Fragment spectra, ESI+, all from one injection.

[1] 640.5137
81.070;44(C6H9+) 99.044;50(C5H7O2+) 107.086;31(C8H11+)
109.065;52(C7H9O+) 119.086;43(C9H11+) 121.101;32
135.117;50(C10H15+) 145.101;67(C11H13+) 149.096;69(C10H13O+)
151.076;80(C9H11O2+) 151.111;33(C10H15O+) 163.112;75(C11H15O+)
167.107;61(C10H15O2+) 183.102;70(C10H15O3+) 195.102;41(C11H15O3+)
203.143;32(C14H19O+) 275.164;34(C17H23O3+) 293.174;100(C17H25O4+)
Annotation: C37H70NO7+; most likely C37H66O7 as [M+NH4]+. No structure assigned. This scan alone may not settle the call. Confidence 0.83. Elutes at 6.2 min.

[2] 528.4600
81.070;6(C6H9+) 83.049;4(C5H7O+) 93.070;7(C7H9+)
95.049;100(C6H7O+) 96.053;5 97.065;9(C6H9O+)
109.065;14(C7H9O+) 111.081;38(C7H11O+) 113.060;9(C6H9O2+)
153.091;42(C9H13O2+) 154.095;5
Annotation: Tentative composition C31H62NO5+. This ion alone may not settle the call. Confidence 0.52. Elutes at 6.2 min.

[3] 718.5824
59.050;9(C3H7O+) 60.045;22(C2H6NO+) 67.055;9(C5H7+)
69.070;7(C5H9+) 81.070;14(C6H9+) 83.086;12(C6H11+)
95.086;17(C7H11+) 97.101;8(C7H13+) 109.101;9(C8H13+)
254.284;9(C17H36N+) 266.284;45(C18H36N+) 272.258;17(C16H34NO2+)
284.294;51(C18H38NO+) 285.298;8 538.519;100(C34H68NO3+ (C6H12O6 lost))
539.523;40 556.530;22(C34H70NO4+ (C6H10O5 lost)) 557.534;10
Annotation: Tentatively the lipid HexCer 34:0;O3 (C40H79NO9, [M+H]+). Confidence 0.52. Elutes at 6.2 min.

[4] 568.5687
57.070;12(C4H9+) 59.050;15(C3H7O+) 60.045;49(C2H6NO+)
67.055;13(C5H7+) 81.070;25(C6H9+) 83.086;14(C6H11+)
95.086;33(C7H11+) 109.101;13(C8H13+) 138.091;21(C8H12NO+)
156.102;14(C8H14NO2+) 175.075;14 193.086;16
266.284;41(C18H36N+) 284.294;100(C18H38NO+) 285.297;16
302.305;16(C18H40NO2+) 550.556;91(C36H72NO2+ (H2O lost)) 551.560;39
Annotation: Likely the lipid Cer 36:0;O2 (C36H73NO3, [M+H]+). Confidence 0.79. Elutes at 6.3 min.

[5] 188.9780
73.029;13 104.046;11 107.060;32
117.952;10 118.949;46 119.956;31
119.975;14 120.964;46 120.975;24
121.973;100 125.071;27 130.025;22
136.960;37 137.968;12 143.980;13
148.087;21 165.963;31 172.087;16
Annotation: Likely inorganic or metal-containing ion. Confidence 0.80. Elutes at 6.3 min.

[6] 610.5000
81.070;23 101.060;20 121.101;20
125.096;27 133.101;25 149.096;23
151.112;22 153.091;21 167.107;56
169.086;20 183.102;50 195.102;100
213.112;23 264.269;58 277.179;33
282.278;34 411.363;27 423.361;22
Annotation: Low-mass fragments fit 151.112 C10H15O+, 149.096 C10H13O+, 133.101 C10H13+, 101.060 C5H9O2+, 81.070 C6H9+. Elutes at 6.3 min.

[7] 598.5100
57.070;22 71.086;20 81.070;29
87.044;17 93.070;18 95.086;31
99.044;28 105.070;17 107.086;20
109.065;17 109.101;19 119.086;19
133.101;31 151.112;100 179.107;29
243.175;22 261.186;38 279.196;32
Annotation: Low-mass fragments fit 133.101 C10H13+, 119.086 C9H11+, 109.101 C8H13+, 107.086 C8H11+, 105.070 C8H9+, 99.044 C5H7O2+, 95.086 C7H11+, 93.070 C7H9+, 87.044 C4H7O2+, 81.070 C6H9+, 71.086 C5H11+, 57.070 C4H9+. Elutes at 6.3 min.

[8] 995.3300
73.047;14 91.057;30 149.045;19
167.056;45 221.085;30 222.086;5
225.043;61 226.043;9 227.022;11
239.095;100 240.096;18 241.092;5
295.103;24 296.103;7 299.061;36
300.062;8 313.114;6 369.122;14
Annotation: Likely siloxane background ion. Confidence 0.95. Elutes at 6.3 min.

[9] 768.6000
57.070;6(C4H9+) 67.055;10(C5H7+) 81.070;11(C6H9+)
91.054;5(C7H7+) 93.070;10(C7H9+) 94.065;5(C6H8N+)
95.049;5(C6H7O+) 95.086;11(C7H11+) 105.070;6(C8H9+)
107.086;10(C8H11+) 119.085;12(C9H11+) 131.086;6(C10H11+)
133.101;12(C10H13+) 243.211;11(C18H27+) 248.236;10(C17H30N+)
260.237;100(C18H30N+) 261.240;16 278.247;12(C18H32NO+)
Annotation: Tentatively the lipid HexCer 38:3;O3 (C44H81NO9, [M+H]+). Confidence 0.79. Elutes at 6.3 min.

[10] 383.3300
59.050;3(C3H7O+) 69.070;3(C5H9+) 71.086;3(C5H11+)
81.070;16(C6H9+) 87.044;23 93.070;3(C7H9+)
95.086;12(C7H11+) 97.065;6(C6H9O+) 97.101;3(C7H13+)
109.101;5(C8H13+) 121.101;4 135.117;6(C10H15+)
149.096;3(C10H13O+) 161.095;3(C11H13O+) 163.149;7(C12H19+)
175.112;6(C12H15O+) 247.242;14(C18H31+ (C9H12O lost)) 383.331;100(precursor)
Annotation: The ion is C27H43O+. Likely class: Steroids and steroid derivatives. Confidence 0.94. Elutes at 6.3 min.
Candidates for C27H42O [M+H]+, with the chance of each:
  3,5-cholestadien-7-one, CC(C)CCCC(C)C1CCC2C3C(=O)C=C4C=CCCC4(C)C3CCC12C 21%
  Cholest-4,6-Dien-3-One, CC(C)CCCC(C)C1CCC2C3C=CC4=CC(=O)CCC4(C)C3CCC12C 10%
  other 69%

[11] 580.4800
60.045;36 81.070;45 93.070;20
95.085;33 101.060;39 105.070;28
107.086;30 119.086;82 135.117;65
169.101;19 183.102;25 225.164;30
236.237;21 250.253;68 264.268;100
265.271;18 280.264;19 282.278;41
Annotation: Low-mass fragments fit 169.101 C13H13+, 135.117 C10H15+, 119.086 C9H11+, 107.086 C8H11+, 105.070 C8H9+, 101.060 C5H9O2+, 95.085 C7H11+, 93.070 C7H9+, 81.070 C6H9+, 60.045 C2H6NO+. Tentative formulas, best first: C31H66NO8+, score 0.43. Elutes at 6.3 min.

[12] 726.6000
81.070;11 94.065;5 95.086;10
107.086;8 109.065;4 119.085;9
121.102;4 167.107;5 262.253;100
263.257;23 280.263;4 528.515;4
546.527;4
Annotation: Low-mass fragments fit 119.085 C9H11+, 107.086 C8H11+, 95.086 C7H11+, 81.070 C6H9+. Elutes at 6.3 min.

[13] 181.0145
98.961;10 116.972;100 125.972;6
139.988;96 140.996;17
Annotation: Likely inorganic or metal-containing ion. Confidence 0.80. Elutes at 6.3 min.

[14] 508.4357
69.034;5(C4H5O+) 81.070;9(C6H9+) 93.070;8(C7H9+)
97.028;8(C5H5O2+) 105.070;7(C8H9+) 107.086;16(C8H11+)
111.044;100(C6H7O2+) 112.048;5 123.117;4(C9H15+)
133.101;39(C10H13+) 135.117;5(C10H15+) 143.085;5(C11H11+)
151.112;8(C10H15O+) 161.096;53(C11H13O+) 162.100;6
179.107;51(C11H15O2+) 180.111;5
Annotation: C31H58NO4+; most likely C31H54O4 as [M+NH4]+. No structure assigned. Confidence 0.84. Elutes at 6.3 min.

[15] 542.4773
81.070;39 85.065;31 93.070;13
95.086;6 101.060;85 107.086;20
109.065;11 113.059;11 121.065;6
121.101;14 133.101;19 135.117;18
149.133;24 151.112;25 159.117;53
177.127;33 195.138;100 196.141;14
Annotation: Tentative formulas, best first: C32H64NO5+, score 0.88. The first would be C32H60O5 as [M+NH4]+. Under C32H64NO5+: assigned ions: 195.138 C12H19O2+, 177.127 C12H17O+, 159.117 C12H15+, 151.112 C10H15O+, 149.133 C11H17+, 135.117 C10H15+, 133.101 C10H13+, 121.065 C8H9O+, 113.059 C6H9O2+, 109.065 C7H9O+, 107.086 C8H11+, 101.060 C5H9O2+, 95.086 C7H11+, 93.070 C7H9+, 85.065 C5H9O+, 81.070 C6H9+. Elutes at 6.3 min.

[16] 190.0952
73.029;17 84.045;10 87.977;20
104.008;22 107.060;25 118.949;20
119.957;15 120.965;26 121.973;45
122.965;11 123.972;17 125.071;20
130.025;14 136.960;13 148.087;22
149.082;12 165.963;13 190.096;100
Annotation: Low-mass fragments fit 107.060 C6H7N2+, 84.045 C4H6NO+. Elutes at 6.3 min.

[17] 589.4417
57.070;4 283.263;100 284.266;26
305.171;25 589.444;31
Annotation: Tentative formulas, best first: C31H61N2O8+, score 0.34. Elutes at 6.3 min.

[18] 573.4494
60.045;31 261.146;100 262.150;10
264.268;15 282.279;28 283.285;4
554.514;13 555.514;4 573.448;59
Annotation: Tentative composition C36H61O5+. This scan alone may not settle the call. Elutes at 6.4 min.

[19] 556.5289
60.045;59(C2H6NO+) 67.055;22(C5H7+) 81.070;30(C6H9+)
83.086;30(C6H11+) 87.044;56(C4H7O2+) 95.086;27(C7H11+)
99.044;45(C5H7O2+) 109.101;24(C8H13+) 113.060;25(C6H9O2+)
175.112;22(C12H15O+) 211.133;30(C12H19O3+) 266.284;37(C18H36N+)
284.294;100(C18H38NO+) 302.305;30(C18H40NO2+) 520.507;52(C34H66NO2+ (2 H2O lost))
521.511;27 538.518;61(C34H68NO3+ (H2O lost)) 539.520;33
Annotation: Tentative composition C34H70NO4+. This scan alone may not settle the call. Confidence 0.81. Elutes at 6.4 min.

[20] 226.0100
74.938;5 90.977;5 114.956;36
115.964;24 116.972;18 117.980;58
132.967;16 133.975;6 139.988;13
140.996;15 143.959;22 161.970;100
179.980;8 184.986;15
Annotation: Likely inorganic or metal-containing ion. Confidence 0.80. Elutes at 6.4 min.

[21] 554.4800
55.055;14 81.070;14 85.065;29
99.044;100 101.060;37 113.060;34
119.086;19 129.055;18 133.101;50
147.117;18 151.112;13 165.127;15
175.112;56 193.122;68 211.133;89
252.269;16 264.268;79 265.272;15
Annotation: Tentative formulas, best first: C33H64NO5+, score 0.51. The first would be C33H60O5 as [M+NH4]+. Under C33H64NO5+: assigned ions: 264.268 C18H34N+, 252.269 C17H34N+, 211.133 C12H19O3+, 193.122 C12H17O2+, 175.112 C12H15O+, 165.127 C11H17O+, 151.112 C10H15O+, 147.117 C11H15+, 133.101 C10H13+, 129.055 C6H9O3+, 119.086 C9H11+, 113.060 C6H9O2+, 101.060 C5H9O2+, 99.044 C5H7O2+, 85.065 C5H9O+, 81.070 C6H9+, 55.055 C4H7+. Elutes at 6.4 min.

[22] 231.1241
83.061;34(C4H7N2+ (C8H8N2O lost)) 87.977;7 104.009;11
107.061;17(C6H7N2+ (C6H8N2O lost)) 118.949;12 119.957;10
120.965;8 121.973;22 123.972;9
148.087;29(C8H10N3+ (C4H5NO lost)) 149.071;18(C8H9N2O+ (C4H6N2 lost)) 150.066;83(C7H8N3O+ (C5H7N lost))
162.997;6 165.963;35 167.963;14
189.114;13(C10H13N4+ (C2H2O lost)) 190.097;18 231.123;100(precursor)
Annotation: C12H15N4O+; most likely C12H14N4O as [M+H]+. No structure assigned. This scan alone may not settle the call. Confidence 0.88. Elutes at 6.4 min.

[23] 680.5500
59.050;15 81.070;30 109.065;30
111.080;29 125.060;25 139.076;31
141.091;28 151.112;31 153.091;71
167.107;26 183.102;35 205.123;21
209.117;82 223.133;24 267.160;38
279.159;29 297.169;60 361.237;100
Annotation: Low-mass fragments fit 109.065 C7H9O+, 81.070 C6H9+, 59.050 C3H7O+. Tentative formulas, best first: C37H78NO7S+, score 0.08. Elutes at 6.4 min.

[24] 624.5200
93.070;14(C7H9+) 109.101;14(C8H13+) 125.060;16(C7H9O2+)
125.096;18(C8H13O+) 133.101;21(C10H13+) 149.096;27(C10H13O+)
151.076;16(C9H11O2+) 151.112;22(C10H15O+) 153.091;37(C9H13O2+)
165.091;37(C10H13O2+) 167.107;47(C10H15O2+) 169.086;19(C9H13O3+)
183.102;100(C10H15O3+) 195.102;75(C11H15O3+) 213.112;22(C11H17O4+)
259.169;16(C17H23O2+) 277.180;37(C17H25O3+) 295.190;41(C17H27O4+)
Annotation: Tentative composition C37H70NO6+. Confidence 0.52. Elutes at 6.5 min.

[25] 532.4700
249.146;100(C13H22NaO3+) 532.470;70(precursor)
Annotation: Tentatively the lipid Cer 32:1;O2 (C32H63NO3, [M+Na]+). This ion alone may not settle the call. Confidence 0.57. Elutes at 6.5 min.

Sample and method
Species: Homo sapiens
Acquired on: Q Exactive
Study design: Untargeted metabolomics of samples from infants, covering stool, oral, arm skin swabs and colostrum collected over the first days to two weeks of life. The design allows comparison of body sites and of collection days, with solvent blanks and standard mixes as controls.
Extract: ethanol-water (9:1)
Material: feces
Time: day 1
Method: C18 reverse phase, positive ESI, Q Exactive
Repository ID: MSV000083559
